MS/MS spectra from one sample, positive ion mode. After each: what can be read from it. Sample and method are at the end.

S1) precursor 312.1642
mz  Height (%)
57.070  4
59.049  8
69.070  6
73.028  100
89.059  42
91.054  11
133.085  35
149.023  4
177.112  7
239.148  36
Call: Ion C12H26NO8+, likely [M+NH4]+ of C12H22O8; structure open. It comes off at 8.1 min.
Peak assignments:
57.070: C4H9+
59.049: C3H7O+
69.070: C5H9+
73.028: C3H5O2+
89.059: C4H9O2+
91.054: C7H7+
149.023: C8H5O3+
177.112: C8H17O4+
239.148: C10H23O6+ loss of C2H3NO2
Candidates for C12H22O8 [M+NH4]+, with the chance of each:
O=COCCOCCOCCOCCOCCOC=O (in silico) (0.14)
O=C(O)CCOCCOCCOCCOCCC(=O)O (0.07)
none of these (0.79)

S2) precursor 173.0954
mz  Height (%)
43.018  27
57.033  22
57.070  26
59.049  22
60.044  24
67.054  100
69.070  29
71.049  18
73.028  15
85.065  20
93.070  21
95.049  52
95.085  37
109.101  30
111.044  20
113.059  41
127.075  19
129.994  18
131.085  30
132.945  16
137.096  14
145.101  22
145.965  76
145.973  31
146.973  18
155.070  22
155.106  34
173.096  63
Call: The ion is C12H13O+. It comes off at 8.1 min.

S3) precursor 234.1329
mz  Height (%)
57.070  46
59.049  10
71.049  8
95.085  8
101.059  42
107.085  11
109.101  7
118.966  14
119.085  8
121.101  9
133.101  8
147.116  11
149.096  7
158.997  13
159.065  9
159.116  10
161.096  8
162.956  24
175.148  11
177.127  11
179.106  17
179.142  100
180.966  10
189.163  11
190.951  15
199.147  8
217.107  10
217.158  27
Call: Ion C10H20NO5+, likely [M+NH4]+ of C10H16O5; structure open. Much of the strong signal is not assigned to this ion. It comes off at 8.1 min.

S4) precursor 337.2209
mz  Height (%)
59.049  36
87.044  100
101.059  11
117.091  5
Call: Ion C16H33O7+, likely [M+H]+ of C16H32O7; structure open. It comes off at 8.2 min.
Peak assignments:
59.049: C3H7O+
87.044: C4H7O2+
101.059: C5H9O2+
117.091: C6H13O2+

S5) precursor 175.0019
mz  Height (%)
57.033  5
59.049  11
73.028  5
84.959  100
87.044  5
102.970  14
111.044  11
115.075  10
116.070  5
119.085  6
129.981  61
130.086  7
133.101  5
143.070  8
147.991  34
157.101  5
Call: Likely calcium adduct ion: CaC3H7N2O4+. It comes off at 8.2 min.

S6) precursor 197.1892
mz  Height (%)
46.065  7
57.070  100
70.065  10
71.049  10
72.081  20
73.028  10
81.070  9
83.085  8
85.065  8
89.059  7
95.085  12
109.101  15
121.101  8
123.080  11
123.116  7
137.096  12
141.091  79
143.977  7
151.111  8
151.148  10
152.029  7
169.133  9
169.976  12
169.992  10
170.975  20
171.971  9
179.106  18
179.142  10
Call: The ion is C13H25O+. It comes off at 8.2 min.

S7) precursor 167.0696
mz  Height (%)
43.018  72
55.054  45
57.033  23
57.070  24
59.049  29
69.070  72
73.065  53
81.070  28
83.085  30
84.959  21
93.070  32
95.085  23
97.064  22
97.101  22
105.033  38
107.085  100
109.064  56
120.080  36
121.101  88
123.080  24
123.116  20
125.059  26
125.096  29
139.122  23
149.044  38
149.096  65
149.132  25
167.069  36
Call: Losses from the precursor: C2H2O to 125.059, CO2 to 123.080, C2H2O3 to 93.070, C3H2O3 to 81.070. By mass alone: 125.059 C7H9O2+, 123.080 C8H11O+, 109.064 C7H9O+, 107.085 C8H11+, 97.064 C6H9O+, 95.085 C7H11+, 93.070 C7H9+, 81.070 C6H9+, 73.065 C4H9O+, 69.070 C5H9+, 59.049 C3H7O+, 57.070 C4H9+, 57.033 C3H5O+, 55.054 C4H7+, 43.018 C2H3O+. It comes off at 8.2 min.

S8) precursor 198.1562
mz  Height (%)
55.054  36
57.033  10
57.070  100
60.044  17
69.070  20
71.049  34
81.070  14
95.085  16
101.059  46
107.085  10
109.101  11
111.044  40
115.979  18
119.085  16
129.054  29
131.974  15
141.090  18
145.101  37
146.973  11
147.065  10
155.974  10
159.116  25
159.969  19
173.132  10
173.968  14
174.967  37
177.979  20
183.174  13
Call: Tentative composition C12H21O2+. The selected precursor is its M+1 isotope peak. It comes off at 8.2 min.

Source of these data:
Organism: Archangium primigenium
Instrument: Orbitrap Fusion
Sample: method: Orbitrap Fusion
Project: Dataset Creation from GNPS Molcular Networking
